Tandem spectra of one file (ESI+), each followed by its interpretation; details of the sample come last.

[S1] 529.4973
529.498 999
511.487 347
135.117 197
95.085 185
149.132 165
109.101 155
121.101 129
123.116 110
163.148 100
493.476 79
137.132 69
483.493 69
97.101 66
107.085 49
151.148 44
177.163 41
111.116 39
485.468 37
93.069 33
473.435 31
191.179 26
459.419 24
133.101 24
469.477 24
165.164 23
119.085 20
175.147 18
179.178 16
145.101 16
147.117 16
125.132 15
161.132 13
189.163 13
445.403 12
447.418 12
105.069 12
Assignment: Best ion formula, uncertain: C36H65O2+. Eluted at 16.9 min.
Annotated peaks: 93.069 = C7H9+; 95.085 = C7H11+; 97.101 = C7H13+; 107.085 = C8H11+; 109.101 = C8H13+; 111.116 = C8H15+; 119.085 = C9H11+; 121.101 = C9H13+; 123.116 = C9H15+; 125.132 = C9H17+; 133.101 = C10H13+; 135.117 = C10H15+; 137.132 = C10H17+; 145.101 = C11H13+; 147.117 = C11H15+; 149.132 = C11H17+; 151.148 = C11H19+; 163.148 = C12H19+; 165.164 = C12H21+; 175.147 = C13H19+; 177.163 = C13H21+; 179.178 = C13H23+; 191.179 = C14H23+; 459.419 = C31H55O2+; 469.477 = C34H61+; 473.435 = C32H57O2+; 483.493 = C35H63+; 493.476 = C36H61+; 511.487 = C36H63O+; 529.498 = C36H65O2+ (precursor)

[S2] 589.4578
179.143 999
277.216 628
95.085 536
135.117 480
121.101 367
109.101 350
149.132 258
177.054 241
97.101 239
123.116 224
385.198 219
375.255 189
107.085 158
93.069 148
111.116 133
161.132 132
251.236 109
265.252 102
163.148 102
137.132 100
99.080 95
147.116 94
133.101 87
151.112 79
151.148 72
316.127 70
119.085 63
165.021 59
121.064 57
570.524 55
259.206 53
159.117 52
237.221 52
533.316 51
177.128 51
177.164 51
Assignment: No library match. Candidate ion formulas, none certain: C33H66O6P+ 0.54; C35H61N2O5+ 0.11; C40H61O3+ 0.10. The first would be C33H65O6P as [M+H]+. Assuming C33H66O6P+: fragment formulas: 277.216 C18H29O2+, 265.252 C18H33O+, 259.206 C18H27O+, 251.236 C17H31O+, 237.221 C16H29O+, 179.143 C12H19O+, 177.164 C13H21+, 177.054 C10H9O3+, 163.148 C12H19+, 161.132 C12H17+, 159.117 C12H15+, 151.148 C11H19+, 151.112 C10H15O+, 149.132 C11H17+, 147.116 C11H15+, 137.132 C10H17+, 135.117 C10H15+, 133.101 C10H13+, 123.116 C9H15+, 121.101 C9H13+, 121.064 C8H9O+, 119.085 C9H11+, 111.116 C8H15+, 109.101 C8H13+, 107.085 C8H11+, 99.080 C6H11O+, 97.101 C7H13+, 95.085 C7H11+, 93.069 C7H9+. Eluted at 17.1 min.

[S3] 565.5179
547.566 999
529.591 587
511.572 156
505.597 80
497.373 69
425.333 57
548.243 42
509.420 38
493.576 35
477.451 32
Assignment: The ion is C36H69O4+. This scan alone may not settle the call. Some main peaks are unassigned, so the spectrum may be mixed. Eluted at 16.9 min.

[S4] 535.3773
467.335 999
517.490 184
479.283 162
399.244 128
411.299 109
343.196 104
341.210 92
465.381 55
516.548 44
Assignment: Best ion formula, uncertain: C35H51O4+. This scan alone may not settle the call. Eluted at 16.9 min.

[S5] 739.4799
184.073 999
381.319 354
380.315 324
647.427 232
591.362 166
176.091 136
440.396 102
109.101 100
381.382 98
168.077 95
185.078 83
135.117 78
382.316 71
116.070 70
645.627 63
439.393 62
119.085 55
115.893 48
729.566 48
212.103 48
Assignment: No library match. Formula: undetermined. Fragments with one fitting formula: 135.117 C10H15+, 119.085 C9H11+, 116.070 C5H10NO2+, 109.101 C8H13+. Eluted at 16.8 min.

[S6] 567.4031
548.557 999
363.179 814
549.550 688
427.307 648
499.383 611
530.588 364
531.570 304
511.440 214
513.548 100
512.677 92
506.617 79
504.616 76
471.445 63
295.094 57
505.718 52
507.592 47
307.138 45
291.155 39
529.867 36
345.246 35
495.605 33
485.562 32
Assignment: The ion is C36H55O5+. This scan alone may not settle the call. Some main peaks are unassigned, so the spectrum may be mixed. Eluted at 17.0 min.

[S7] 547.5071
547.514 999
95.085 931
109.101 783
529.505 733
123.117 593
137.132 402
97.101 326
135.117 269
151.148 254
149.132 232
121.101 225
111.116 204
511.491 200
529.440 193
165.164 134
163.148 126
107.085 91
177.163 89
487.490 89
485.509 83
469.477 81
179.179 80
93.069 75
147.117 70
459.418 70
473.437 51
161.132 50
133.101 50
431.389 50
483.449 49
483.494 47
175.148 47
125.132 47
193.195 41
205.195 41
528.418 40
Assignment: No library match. Formula: undetermined. Fragments with one fitting formula: 165.164 C12H21+, 163.148 C12H19+, 161.132 C12H17+, 151.148 C11H19+, 149.132 C11H17+, 147.117 C11H15+, 137.132 C10H17+, 135.117 C10H15+, 133.101 C10H13+, 123.117 C9H15+, 121.101 C9H13+, 111.116 C8H15+, 109.101 C8H13+, 107.085 C8H11+, 97.101 C7H13+, 95.085 C7H11+, 93.069 C7H9+. Eluted at 16.9 min.

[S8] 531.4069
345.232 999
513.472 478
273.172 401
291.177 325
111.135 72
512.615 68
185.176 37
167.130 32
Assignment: Best ion formula, uncertain: C30H59O5S+. This scan alone may not settle the call. Some main peaks are unassigned, so the spectrum may be mixed. Eluted at 17.0 min.

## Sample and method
Source given for the study: soil microbial community
MS platform: LTQ Orbitrap Velos Pro
Study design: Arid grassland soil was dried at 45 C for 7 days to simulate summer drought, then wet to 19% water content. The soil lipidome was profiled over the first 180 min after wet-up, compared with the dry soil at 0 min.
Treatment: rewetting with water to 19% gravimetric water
Time: 20 min after wet-up
Method: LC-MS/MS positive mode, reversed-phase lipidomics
Material: arid grassland soil
Project: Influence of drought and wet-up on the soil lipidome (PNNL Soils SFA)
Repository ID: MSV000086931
